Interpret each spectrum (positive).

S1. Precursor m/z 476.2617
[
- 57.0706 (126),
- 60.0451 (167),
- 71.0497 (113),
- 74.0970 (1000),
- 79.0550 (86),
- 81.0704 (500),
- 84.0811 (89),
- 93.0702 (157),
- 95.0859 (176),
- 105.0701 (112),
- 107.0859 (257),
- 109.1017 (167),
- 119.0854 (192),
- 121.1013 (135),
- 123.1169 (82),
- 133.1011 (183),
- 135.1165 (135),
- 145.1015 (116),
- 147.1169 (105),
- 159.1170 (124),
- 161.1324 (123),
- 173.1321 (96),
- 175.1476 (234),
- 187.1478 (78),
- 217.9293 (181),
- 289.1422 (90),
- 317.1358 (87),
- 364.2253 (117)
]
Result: Fragments with one fitting formula: 161.1324 C12H17+, 119.0854 C9H11+, 107.0859 C8H11+, 105.0701 C8H9+, 95.0859 C7H11+, 93.0702 C7H9+, 84.0811 C5H10N+. RT = 8.3 min

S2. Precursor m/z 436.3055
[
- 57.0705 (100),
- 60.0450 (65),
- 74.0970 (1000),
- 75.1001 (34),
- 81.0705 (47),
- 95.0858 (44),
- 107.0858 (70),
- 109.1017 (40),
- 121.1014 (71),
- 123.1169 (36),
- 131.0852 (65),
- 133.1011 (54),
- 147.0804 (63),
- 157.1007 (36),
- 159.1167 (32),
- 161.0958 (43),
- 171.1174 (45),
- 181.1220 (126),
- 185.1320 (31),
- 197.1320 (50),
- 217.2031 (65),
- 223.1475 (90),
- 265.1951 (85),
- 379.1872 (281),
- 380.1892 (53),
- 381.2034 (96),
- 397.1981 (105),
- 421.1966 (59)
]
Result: Ion formula probably C25H42NO5+. Confidence 0.79. RT = 8.3 min.
Peaks:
- 223.1475 C17H19+
- 197.1320 C15H17+
- 181.1220 C11H17O2+
- 171.1174 C13H15+
- 161.0958 C11H13O+
- 147.0804 C10H11O+
- 107.0858 C8H11+
- 95.0858 C7H11+
- 81.0705 C6H9+
- 74.0970 C4H12N+
- 60.0450 C2H6NO+
- 57.0705 C4H9+

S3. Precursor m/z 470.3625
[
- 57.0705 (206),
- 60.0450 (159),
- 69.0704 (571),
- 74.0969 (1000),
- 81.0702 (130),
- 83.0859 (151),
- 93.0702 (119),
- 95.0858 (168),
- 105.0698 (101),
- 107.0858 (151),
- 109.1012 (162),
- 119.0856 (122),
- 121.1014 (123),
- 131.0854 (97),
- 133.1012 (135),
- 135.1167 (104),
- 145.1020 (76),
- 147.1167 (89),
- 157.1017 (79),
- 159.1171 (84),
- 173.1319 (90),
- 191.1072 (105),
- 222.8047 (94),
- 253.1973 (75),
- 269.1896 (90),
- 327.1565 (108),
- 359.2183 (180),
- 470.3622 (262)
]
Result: Ion formula probably C30H48NO3+. Confidence 0.81. RT = 8.3 min.
Peaks:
- 470.3622 precursor
- 269.1896 C19H25O+
- 191.1072 C12H15O2+
- 157.1017 C12H13+
- 119.0856 C9H11+
- 109.1012 C8H13+
- 107.0858 C8H11+
- 105.0698 C8H9+
- 95.0858 C7H11+
- 93.0702 C7H9+
- 83.0859 C6H11+
- 81.0702 C6H9+
- 74.0969 C4H12N+
- 69.0704 C5H9+
- 60.0450 C2H6NO+
- 57.0705 C4H9+

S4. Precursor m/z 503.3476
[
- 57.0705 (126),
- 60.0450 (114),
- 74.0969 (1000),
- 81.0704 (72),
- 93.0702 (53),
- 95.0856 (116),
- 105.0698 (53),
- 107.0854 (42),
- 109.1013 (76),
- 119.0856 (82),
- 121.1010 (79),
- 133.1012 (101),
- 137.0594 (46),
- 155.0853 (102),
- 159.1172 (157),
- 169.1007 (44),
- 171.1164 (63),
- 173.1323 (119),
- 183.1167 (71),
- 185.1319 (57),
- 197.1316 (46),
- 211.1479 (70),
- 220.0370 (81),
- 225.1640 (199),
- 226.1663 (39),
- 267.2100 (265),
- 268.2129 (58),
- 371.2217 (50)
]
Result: Fragments with one fitting formula: 155.0853 C12H11+, 119.0856 C9H11+, 109.1013 C8H13+, 105.0698 C8H9+, 95.0856 C7H11+, 93.0702 C7H9+. RT = 8.3 min

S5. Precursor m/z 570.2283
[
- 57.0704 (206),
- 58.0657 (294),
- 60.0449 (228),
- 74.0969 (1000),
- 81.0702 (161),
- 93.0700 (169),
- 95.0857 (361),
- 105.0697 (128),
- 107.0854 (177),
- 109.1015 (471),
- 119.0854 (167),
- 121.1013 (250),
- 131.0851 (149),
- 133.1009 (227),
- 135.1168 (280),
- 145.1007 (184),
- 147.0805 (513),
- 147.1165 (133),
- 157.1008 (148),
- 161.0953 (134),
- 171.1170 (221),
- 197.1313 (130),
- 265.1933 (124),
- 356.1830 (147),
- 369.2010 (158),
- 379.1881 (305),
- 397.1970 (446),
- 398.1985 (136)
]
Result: Fragments with one fitting formula: 171.1170 C13H15+, 157.1008 C12H13+, 119.0854 C9H11+, 109.1015 C8H13+, 107.0854 C8H11+, 105.0697 C8H9+, 95.0857 C7H11+, 93.0700 C7H9+, 81.0702 C6H9+. RT = 8.4 min

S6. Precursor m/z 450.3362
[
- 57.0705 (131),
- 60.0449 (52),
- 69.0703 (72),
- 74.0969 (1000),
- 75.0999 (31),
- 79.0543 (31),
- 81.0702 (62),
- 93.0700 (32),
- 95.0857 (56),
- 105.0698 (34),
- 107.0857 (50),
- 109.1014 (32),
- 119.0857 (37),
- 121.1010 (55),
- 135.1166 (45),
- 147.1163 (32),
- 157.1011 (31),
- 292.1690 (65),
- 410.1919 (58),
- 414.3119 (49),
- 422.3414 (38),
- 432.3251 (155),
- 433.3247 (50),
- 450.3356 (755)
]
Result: Neutral losses: H2O to 432.3251. Fragments with one fitting formula: 95.0857 C7H11+, 81.0702 C6H9+, 69.0703 C5H9+. RT = 8.4 min

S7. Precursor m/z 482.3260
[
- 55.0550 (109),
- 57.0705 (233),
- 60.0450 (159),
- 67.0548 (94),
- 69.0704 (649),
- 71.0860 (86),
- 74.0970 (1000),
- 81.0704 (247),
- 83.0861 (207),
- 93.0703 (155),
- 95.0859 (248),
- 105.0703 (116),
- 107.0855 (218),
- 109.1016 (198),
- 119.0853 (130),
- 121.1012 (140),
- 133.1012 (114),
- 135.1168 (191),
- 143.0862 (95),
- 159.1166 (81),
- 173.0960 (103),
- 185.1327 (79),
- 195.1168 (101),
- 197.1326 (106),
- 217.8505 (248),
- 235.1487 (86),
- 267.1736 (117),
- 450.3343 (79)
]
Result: Ion formula probably C30H44NO4+. Confidence 0.77. RT = 8.5 min.
Peaks:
- 267.1736 C19H23O+
- 235.1487 C18H19+
- 197.1326 C15H17+
- 195.1168 C15H15+
- 185.1327 C14H17+
- 173.0960 C12H13O+
- 143.0862 C11H11+
- 119.0853 C9H11+
- 109.1016 C8H13+
- 107.0855 C8H11+
- 105.0703 C8H9+
- 95.0859 C7H11+
- 93.0703 C7H9+
- 83.0861 C6H11+
- 81.0704 C6H9+
- 74.0970 C4H12N+
- 71.0860 C5H11+
- 69.0704 C5H9+
- 67.0548 C5H7+
- 60.0450 C2H6NO+
- 57.0705 C4H9+
- 55.0550 C4H7+

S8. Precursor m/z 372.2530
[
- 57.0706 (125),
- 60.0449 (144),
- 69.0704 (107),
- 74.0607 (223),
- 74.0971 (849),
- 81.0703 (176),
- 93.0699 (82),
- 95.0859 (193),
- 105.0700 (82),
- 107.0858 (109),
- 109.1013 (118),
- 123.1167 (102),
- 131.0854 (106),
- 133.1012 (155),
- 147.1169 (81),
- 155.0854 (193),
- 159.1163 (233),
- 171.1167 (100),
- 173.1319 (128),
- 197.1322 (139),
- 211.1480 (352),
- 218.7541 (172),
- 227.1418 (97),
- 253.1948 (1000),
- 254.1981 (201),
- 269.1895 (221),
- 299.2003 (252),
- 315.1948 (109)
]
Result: Ion formula probably C23H34NO3+. Confidence 0.77. RT = 8.5 min.
Peaks:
- 315.1948 C20H27O3+ (loss of C3H7N)
- 299.2003 C20H27O2+ (loss of C3H7NO)
- 269.1895 C19H25O+
- 253.1948 C19H25+
- 211.1480 C16H19+
- 197.1322 C15H17+
- 171.1167 C13H15+
- 155.0854 C12H11+
- 109.1013 C8H13+
- 107.0858 C8H11+
- 105.0700 C8H9+
- 95.0859 C7H11+
- 93.0699 C7H9+
- 81.0703 C6H9+
- 74.0971 C4H12N+
- 74.0607 C3H8NO+
- 69.0704 C5H9+
- 60.0449 C2H6NO+
- 57.0706 C4H9+

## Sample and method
Source given for the study: environmental samples
Acquired on: Q Exactive HF
Preparation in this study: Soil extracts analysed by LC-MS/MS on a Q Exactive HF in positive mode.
Sample metadata: material: forest soil; setting: forest; method: positive mode LC-MS/MS, Q Exactive HF
Dataset: Tuebingen Forest Soil Meta-Metabolome
